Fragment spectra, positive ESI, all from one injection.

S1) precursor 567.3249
{60.0561, 76}; {70.0655, 540} "C4H8N+"; {72.0812, 67} "C4H10N+"; {84.0811, 61} "C5H10N+"; {86.0966, 65} "C5H12N+"; {110.0715, 171} "C5H8N3+"; {112.0871, 368} "C5H10N3+"; {115.0867, 51} "C5H11N2O+"; {120.0805, 51} "C8H10N+"; {129.1024, 49}; {136.0759, 50} "C8H10NO+"; {140.0822, 60} "C6H10N3O+"; {156.0770, 82} "C6H10N3O2+"; {157.1084, 125} "C6H13N4O+"; {169.1340, 130} "C9H17N2O+"; {196.1452, 50} "C10H18N3O+"; {211.1556, 329} "C10H19N4O+"; {228.1823, 148} "C10H22N5O+"; {255.1932, 78} "C11H23N6O+"; {256.1766, 114} "C11H22N5O2+"; {282.1913, 83} "C12H28NO6+"; {299.2188, 181} "C13H27N6O2+"; {354.1781, 172} "C15H24N5O5+"; {371.2043, 999} "C15H27N6O5+"; {372.2079, 76}; {468.2578, 72} "C20H34N7O6+ loss of C5H9NO"; {539.3306, 384} "C24H43N8O6+ loss of CO"; {567.3273, 403} "C25H43N8O7+ (precursor)"
ID: Best ion formula, uncertain: C25H43N8O7+. Another ion of the same compound would help confirm this. Confidence 0.74. RT 0.5 min.

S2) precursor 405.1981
{60.0449, 31}; {60.0813, 47} "C3H10N+"; {70.0655, 47} "C4H8N+"; {72.0811, 51} "C4H10N+"; {84.0809, 49} "C5H10N+"; {86.0966, 999} "C5H12N+"; {87.0997, 31}; {110.0714, 54} "C5H8N3+"; {127.0326, 185}; {129.1022, 34}; {131.0815, 55} "C5H11N2O2+"; {141.0658, 36}; {158.0603, 179} "C10H8NO+"; {159.0769, 55} "C6H11N2O3+"; {173.1286, 117} "C8H17N2O2+"; {176.0708, 314} "C10H10NO2+"; {183.1128, 31}; {185.0988, 38}; {201.1237, 62} "C9H17N2O3+"; {247.1290, 130} "C10H19N2O5+"; {254.1501, 71} "C12H20N3O3+"; {302.0959, 215}; {361.1698, 310}; {362.1724, 38}
ID: Likely formula C16H28N4O8 ([M+H]+, ion C16H29N4O8+). Class: Polypeptides. A better scan would help confirm this. Confidence 0.92. RT 0.5 min.

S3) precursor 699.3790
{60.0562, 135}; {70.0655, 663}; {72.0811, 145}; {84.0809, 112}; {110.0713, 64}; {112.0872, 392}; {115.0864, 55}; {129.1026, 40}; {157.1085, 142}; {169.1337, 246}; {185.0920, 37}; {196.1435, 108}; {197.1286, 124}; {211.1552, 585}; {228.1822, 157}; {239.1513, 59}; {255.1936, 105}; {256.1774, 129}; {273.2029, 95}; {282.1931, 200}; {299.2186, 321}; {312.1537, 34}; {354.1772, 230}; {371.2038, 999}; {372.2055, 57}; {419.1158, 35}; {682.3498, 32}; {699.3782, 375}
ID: Low-mass fragments fit 169.1337 C9H17N2O+, 157.1085 C6H13N4O+, 115.0864 C5H11N2O+, 112.0872 C5H10N3+, 110.0713 C5H8N3+, 84.0809 C5H10N+, 72.0811 C4H10N+, 70.0655 C4H8N+. Commonly read as 70.0655 (proline immonium), though other structures fit. No confident formula. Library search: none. RT 0.5 min.

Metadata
Organism or sample type: Mus musculus
MS platform: Q Exactive
Extract: methanol-water (1:1)
Method: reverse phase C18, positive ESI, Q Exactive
Title: ABX 3D Mouse Plates 1-16
